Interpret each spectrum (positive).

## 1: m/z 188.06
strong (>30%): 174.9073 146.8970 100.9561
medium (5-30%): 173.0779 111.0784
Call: Likely inorganic or metal-containing ion. A better scan would help confirm this. Estimated probability 0.78. It comes off at 11.0 min.

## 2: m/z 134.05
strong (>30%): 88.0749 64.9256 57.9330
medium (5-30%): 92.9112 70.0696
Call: Likely inorganic or metal-containing ion. A better scan would help confirm this. Estimated probability 0.78. It comes off at 11.0 min.

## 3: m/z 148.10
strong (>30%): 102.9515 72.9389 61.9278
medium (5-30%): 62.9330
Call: Likely inorganic or metal-containing ion. Estimated probability 0.80. It comes off at 11.0 min.

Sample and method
Organism or sample type: Mus musculus
Mass spectrometer: ABI Sciex 5600 TripleTOF
Treatment: none (chow diet)
Genotype: Ahr heterozygous (Ahr+/-)
Material: serum
Run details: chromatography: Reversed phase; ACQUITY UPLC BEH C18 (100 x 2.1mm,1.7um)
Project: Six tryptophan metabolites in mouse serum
